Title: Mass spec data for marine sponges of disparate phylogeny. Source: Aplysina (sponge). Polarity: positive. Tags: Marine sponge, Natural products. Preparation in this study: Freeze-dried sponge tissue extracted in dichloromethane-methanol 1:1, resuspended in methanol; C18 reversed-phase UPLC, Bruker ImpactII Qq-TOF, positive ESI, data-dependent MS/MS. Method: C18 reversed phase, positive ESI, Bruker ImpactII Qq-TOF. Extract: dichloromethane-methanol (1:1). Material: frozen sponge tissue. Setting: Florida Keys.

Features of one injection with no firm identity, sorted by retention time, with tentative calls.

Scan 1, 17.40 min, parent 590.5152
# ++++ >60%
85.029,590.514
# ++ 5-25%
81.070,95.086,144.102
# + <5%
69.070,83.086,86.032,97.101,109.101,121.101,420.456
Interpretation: Tentative formulas, best first: C37H68NO4+ (score 0.74, explains 93%). Assuming C37H68NO4+: assigned ions: 420.456 C29H58N+, 121.101 C9H13+, 109.101 C8H13+, 97.101 C7H13+, 95.086 C7H11+, 85.029 C4H5O2+, 83.086 C6H11+, 81.070 C6H9+, 69.070 C5H9+.

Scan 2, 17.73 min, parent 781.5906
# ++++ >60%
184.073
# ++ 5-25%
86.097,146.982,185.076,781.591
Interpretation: Ion formula probably C45H83NO7P+.

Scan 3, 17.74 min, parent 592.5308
# ++++ >60%
85.029 [C4H5O2+],592.530 [precursor]
# ++ 5-25%
144.102 [C7H14NO2+],420.457 [C29H58N+ (C8H12O4 lost)],590.515
# + <5%
97.102 [C7H13+]
Interpretation: Tentatively the lipid CAR 30:2 (C37H69NO4, [M+H]+).

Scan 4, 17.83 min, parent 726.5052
# ++++ >60%
146.982 [C2H5NaO4P+],726.505 [precursor]
# ++ 5-25%
86.097 [C5H12N+],184.074,211.205 [C14H27O+],521.457 [C33H61O4+],522.461,543.439
# + <5%
95.086 [C7H11+],544.443
Interpretation: Probably PC 30:1, C38H74NO8P, as [M+Na]+. This scan alone may not settle the call.

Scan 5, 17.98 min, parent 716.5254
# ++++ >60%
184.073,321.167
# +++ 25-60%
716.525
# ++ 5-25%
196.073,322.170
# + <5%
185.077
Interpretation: Ion formula probably C39H75NO8P+. This scan alone may not settle the call.

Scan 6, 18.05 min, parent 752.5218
# ++++ >60%
146.982 [C2H5NaO4P+],184.073
# +++ 25-60%
752.518 [precursor]
# ++ 5-25%
86.097 [C5H12N+],185.076,237.221 [C16H29O+],547.472,569.454,748.581,749.587
# + <5%
95.086 [C7H11+],104.107 [C5H14NO+],125.000
Interpretation: Ion formula probably C40H76NNaO8P+. Likely class: Glycerophospholipids.

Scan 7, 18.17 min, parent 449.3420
# ++++ >60%
449.342 [precursor]
# +++ 25-60%
187.075 [C12H11O2+]
# ++ 5-25%
83.086 [C6H11+],97.101 [C7H13+],171.080 [C12H11O+],197.096 [C14H13O+],199.076 [C13H11O2+],211.075 [C14H11O2+],211.111 [C15H15O+],213.091 [C14H13O2+],224.083 [C15H12O2+•],225.091 [C15H13O2+],227.107 [C15H15O2+],235.112 [C17H15O+],238.098,253.122 [C17H17O2+ (C14H28 lost)]
# + <5%
81.070 [C6H9+],133.029 [C8H5O2+],147.045 [C9H7O2+],161.061,188.079,193.101 [C15H13+],209.095,221.097 [C16H13O+],239.106 [C16H15O2+],241.121
Interpretation: Ion formula probably C31H45O2+. Likely class: Prenol lipids.
Structure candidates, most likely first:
- CC(=CCC1=C(C)C(=O)c2ccccc2C1=O)CCC=C(C)CCCC(C)CCCC(C)C as [M+H]+ 0.30
- CC1=C(C=CC(C)(O)CCCC(C)CCCC(C)CCCC(C)C)C(=O)c2ccccc2C1=O as [M+H-H2O]+ 0.04
- other 0.66

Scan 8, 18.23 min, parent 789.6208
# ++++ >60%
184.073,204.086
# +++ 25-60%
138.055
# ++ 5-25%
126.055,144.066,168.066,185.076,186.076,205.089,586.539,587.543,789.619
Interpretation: Fragments with one fitting formula: 168.066 C8H10NO3+, 144.066 C6H10NO3+, 138.055 C7H8NO2+, 126.055 C6H8NO2+.

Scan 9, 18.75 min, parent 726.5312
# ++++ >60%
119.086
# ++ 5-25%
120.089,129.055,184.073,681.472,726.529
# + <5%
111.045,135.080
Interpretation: Fragments with one fitting formula: 129.055 C6H9O3+, 119.086 C9H11+.

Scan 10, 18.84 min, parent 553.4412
# ++++ >60%
119.086 [C9H11+],121.101 [C9H13+],553.440 [precursor]
# +++ 25-60%
93.070 [C7H9+],95.086 [C7H11+],105.070 [C8H9+],107.086 [C8H11+],109.101 [C8H13+],123.117 [C9H15+],133.101 [C10H13+],137.133 [C10H17+],145.101 [C11H13+],147.117 [C11H15+],151.112 [C10H15O+],157.101 [C12H13+],159.117 [C12H15+],171.117 [C13H15+],177.164 [C13H21+],197.132 [C15H17+],203.179 [C15H23+]
# ++ 5-25%
81.070 [C6H9+],131.085 [C10H11+],135.117 [C10H15+],143.085 [C11H11+],161.132 [C12H17+],169.101 [C13H13+],173.133 [C13H17+],175.148 [C13H19+],185.132 [C14H17+],189.163 [C14H21+],209.132 [C16H17+],223.148 [C17H19+],243.211 [C18H27+],267.210 [C20H27+],269.226 [C20H29+],461.377 [C33H49O+ (C7H8 lost)]
Interpretation: Ion formula probably C40H57O+. Likely class: Prenol lipids.
Structure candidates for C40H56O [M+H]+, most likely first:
- beta-Cryptoxanthin, CC(C=CC=C(C)C=CC1=C(C)CCCC1(C)C)=CC=CC=C(C)C=CC=C(C)C=CC1=C(C)CC(O)CC1(C)C 0.28
- Rubixanthin, CC(C)=CCCC(C)=CC=CC(C)=CC=CC(C)=CC=CC=C(C)C=CC=C(C)C=CC1=C(C)CC(O)CC1(C)C 0.11
- Zeinoxanthin, CC(C=CC=C(C)C=CC1=C(C)CC(O)CC1(C)C)=CC=CC=C(C)C=CC=C(C)C=CC1C(C)=CCCC1(C)C 0.07
- other 0.54

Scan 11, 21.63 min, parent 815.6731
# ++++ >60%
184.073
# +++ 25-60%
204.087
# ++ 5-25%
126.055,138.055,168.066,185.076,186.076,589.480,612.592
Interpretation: Fragments with one fitting formula: 168.066 C8H10NO3+, 138.055 C7H8NO2+, 126.055 C6H8NO2+.

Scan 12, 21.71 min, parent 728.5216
# ++++ >60%
184.073
# ++ 5-25%
146.981 [C2H5NaO4P+],728.519 [precursor]
# + <5%
86.097 [C5H12N+],185.076
Interpretation: Ion formula probably C38H76NNaO8P+. Likely class: Glycerophospholipids.

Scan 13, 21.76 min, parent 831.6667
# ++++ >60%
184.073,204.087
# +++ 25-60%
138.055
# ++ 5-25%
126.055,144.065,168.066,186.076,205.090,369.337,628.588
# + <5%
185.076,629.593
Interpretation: Fragments with one fitting formula: 168.066 C8H10NO3+, 138.055 C7H8NO2+, 126.055 C6H8NO2+.

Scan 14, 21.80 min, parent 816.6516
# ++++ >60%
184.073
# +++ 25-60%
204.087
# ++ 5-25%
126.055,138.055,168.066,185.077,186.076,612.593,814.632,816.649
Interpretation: Fragments with one fitting formula: 138.055 C7H8NO2+, 126.055 C6H8NO2+.

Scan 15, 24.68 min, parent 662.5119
# ++++ >60%
507.477 [C33H63O3+ (C3H10NO4P lost)]
# +++ 25-60%
508.481,662.512 [precursor]
# ++ 5-25%
71.086 [C5H11+],85.101 [C6H13+],184.074 [C5H15NO4P+],509.484
Interpretation: Ion formula probably C36H73NO7P+. Likely class: Glycerophospholipids.

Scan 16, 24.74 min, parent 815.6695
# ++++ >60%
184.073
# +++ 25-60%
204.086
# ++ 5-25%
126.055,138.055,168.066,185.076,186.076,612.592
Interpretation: Fragments with one fitting formula: 168.066 C8H10NO3+, 138.055 C7H8NO2+.

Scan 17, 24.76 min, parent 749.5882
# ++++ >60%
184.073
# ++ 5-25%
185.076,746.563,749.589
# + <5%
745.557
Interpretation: C41H83NO8P+; most likely C41H82NO8P as [M+H]+. No structure assigned. Likely class: Glycerophospholipids. The selected precursor is its M+1 isotope peak.

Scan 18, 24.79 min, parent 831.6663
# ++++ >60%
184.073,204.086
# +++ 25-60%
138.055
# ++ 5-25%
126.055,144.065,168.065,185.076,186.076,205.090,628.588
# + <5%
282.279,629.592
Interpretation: Losses from the precursor: C8H13NO5 to 628.588. Fragments with one fitting formula: 168.065 C8H10NO3+, 144.065 C6H10NO3+, 126.055 C6H8NO2+.
